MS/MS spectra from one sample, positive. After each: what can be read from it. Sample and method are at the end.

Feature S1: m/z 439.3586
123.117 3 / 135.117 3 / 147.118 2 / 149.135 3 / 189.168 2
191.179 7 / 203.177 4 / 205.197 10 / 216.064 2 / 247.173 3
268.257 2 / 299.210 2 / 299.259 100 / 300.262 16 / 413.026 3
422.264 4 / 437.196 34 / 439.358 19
Composition C30H47O2+; not identified further. A better scan would help confirm this. Much of the strong signal is not assigned to this ion. tR 410 s.

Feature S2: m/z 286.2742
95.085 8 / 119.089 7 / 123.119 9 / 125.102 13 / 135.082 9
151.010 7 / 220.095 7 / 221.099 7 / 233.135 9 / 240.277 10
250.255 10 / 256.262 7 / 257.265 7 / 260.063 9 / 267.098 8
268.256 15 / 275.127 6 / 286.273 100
Composition C17H36NO2+; not identified further. A better scan would help confirm this. tR 409 s.

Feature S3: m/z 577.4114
97.030 9 "C5H5O2+" / 123.116 12 "C9H15+" / 145.102 13 "C11H13+" / 159.119 8 / 163.146 8 "C12H19+"
177.166 50 / 203.182 11 / 215.185 10 / 409.346 100 "C29H45O+" / 410.350 21
411.359 20 "C29H47O+" / 427.355 87 "C29H47O2+" / 428.356 19 / 523.384 13 / 527.798 8
559.392 12 / 563.267 9 / 574.337 10
Ion formula probably C34H57O7+. Estimated probability 0.82. tR 411 s.

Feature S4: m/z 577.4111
121.100 20 "C9H13+" / 140.071 12 / 147.119 15 / 177.159 30 / 185.082 13 "C9H13O4+"
203.178 23 "C15H23+" / 228.980 13 / 252.275 11 / 361.145 13 / 370.320 16
409.349 51 "C29H45O+" / 410.371 11 / 411.361 11 "C29H47O+" / 427.354 100 "C29H47O2+" / 428.328 11
428.359 40 / 429.360 11 / 559.388 13
Ion formula probably C34H57O7+. Estimated probability 0.83. tR 414 s.

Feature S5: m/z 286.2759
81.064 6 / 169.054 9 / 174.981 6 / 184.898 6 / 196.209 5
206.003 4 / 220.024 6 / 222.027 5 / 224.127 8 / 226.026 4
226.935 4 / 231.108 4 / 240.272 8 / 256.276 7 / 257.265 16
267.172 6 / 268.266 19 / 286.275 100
Composition C17H36NO2+; not identified further. A better scan would help confirm this. tR 410 s.

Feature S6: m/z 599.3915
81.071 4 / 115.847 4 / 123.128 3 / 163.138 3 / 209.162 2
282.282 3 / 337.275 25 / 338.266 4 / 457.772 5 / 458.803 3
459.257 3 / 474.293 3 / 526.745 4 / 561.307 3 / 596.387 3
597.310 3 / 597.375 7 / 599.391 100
Ion formula probably C34H56NaO7+. Another ion of the same compound would help confirm this. tR 413 s.

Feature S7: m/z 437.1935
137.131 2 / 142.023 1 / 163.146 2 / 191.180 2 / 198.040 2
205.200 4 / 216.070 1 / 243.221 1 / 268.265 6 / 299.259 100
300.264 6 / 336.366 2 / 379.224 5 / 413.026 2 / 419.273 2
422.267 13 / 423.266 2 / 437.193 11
Ion formula probably C24H30NaO6+. Another ion of the same compound would help confirm this. Much of the strong signal is not assigned to this ion. tR 415 s.

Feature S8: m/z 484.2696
88.040 17 "C3H6NO2+" / 106.049 33 "C3H8NO3+" / 159.082 7 / 173.019 9 "C3H10O6P+" / 298.119 8
299.259 100 "C18H35O3+" / 300.265 17 / 313.273 8 "C19H37O3+" / 376.658 8 / 379.229 22
380.231 8 / 402.146 8 / 451.324 10 / 453.208 9 / 462.196 9
466.256 15 "C21H41NO8P+" / 468.261 8 / 482.333 8
Tentatively the lipid LPS 15:0 (C21H42NO9P, [M+H]+). Estimated probability 0.52. tR 410 s.

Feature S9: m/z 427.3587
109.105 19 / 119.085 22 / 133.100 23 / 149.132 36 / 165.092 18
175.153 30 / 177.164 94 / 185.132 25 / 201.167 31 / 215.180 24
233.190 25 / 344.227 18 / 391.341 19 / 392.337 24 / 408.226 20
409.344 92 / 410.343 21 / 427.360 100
Composition C29H47O2+; not identified further. tR 412 s.

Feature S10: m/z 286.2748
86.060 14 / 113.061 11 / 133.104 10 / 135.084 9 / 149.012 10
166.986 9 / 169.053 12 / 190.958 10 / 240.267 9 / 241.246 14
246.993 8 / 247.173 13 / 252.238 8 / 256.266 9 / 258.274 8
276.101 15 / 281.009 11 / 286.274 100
Composition C17H36NO2+; not identified further. A better scan would help confirm this. tR 412 s.

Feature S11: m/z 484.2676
88.040 8 "C3H6NO2+" / 106.052 5 / 155.006 10 / 184.074 9 / 260.055 6
299.259 100 "C18H35O3+" / 300.261 17 / 301.263 5 / 311.161 5 "C13H28O6P+" / 312.246 6
313.280 5 / 379.227 27 "C18H36O6P+" / 391.112 6 / 441.198 6 / 463.281 5
466.252 21 "C21H41NO8P+" / 482.326 12 / 484.268 31 "C21H43NO9P+ precursor"
Tentatively the lipid LPS 15:0 (C21H42NO9P, [M+H]+). Estimated probability 0.51. tR 416 s.

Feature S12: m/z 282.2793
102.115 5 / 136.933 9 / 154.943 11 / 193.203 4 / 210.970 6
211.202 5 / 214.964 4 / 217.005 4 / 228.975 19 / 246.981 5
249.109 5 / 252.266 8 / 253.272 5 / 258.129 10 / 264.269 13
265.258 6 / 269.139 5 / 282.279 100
Ion formula probably C18H36NO+. tR 413 s.

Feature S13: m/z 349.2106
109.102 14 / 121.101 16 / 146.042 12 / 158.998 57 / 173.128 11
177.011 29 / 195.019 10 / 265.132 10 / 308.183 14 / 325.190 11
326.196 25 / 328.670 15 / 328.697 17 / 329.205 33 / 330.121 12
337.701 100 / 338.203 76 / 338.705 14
Mass differences fit HF to 329.205. Fragments with one fitting formula: 109.102 C8H13+. No formula scored well. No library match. tR 413 s.

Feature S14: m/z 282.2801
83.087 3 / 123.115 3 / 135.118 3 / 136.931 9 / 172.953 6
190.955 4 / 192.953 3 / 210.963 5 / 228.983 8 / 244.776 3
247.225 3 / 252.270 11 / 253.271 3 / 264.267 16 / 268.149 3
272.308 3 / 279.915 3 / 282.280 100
Ion formula probably C18H36NO+. tR 414 s.

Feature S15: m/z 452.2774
149.132 12 "C11H17+" / 159.002 12 / 184.074 20 / 186.140 11 / 203.135 12
223.168 22 "C14H23O2+" / 256.098 13 / 267.178 11 / 271.922 11 / 290.142 15
294.099 12 / 311.259 88 "C19H35O3+" / 312.247 24 / 413.314 11 / 434.265 33 "C21H41NO6P+"
435.263 11 / 450.219 12 / 452.282 100 "C21H43NO7P+ precursor"
Ion formula probably C21H43NO7P+. Class: Glycerophospholipids. Estimated probability 0.61. tR 411 s.

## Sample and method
Species: Mus musculus
MS platform: maXis
Preparation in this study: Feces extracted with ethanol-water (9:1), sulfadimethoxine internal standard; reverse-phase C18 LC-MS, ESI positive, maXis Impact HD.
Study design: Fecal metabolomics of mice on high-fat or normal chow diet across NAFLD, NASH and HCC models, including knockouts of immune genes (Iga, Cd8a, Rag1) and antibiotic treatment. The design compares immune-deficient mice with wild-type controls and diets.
Antibiotics: none
Treatment: normal chow diet
Health: NASH, HCC
Strain: C57Bl/6
Method: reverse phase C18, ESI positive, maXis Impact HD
Material: feces
Extract: ethanol-water (9:1)
Time: 6 months
Project: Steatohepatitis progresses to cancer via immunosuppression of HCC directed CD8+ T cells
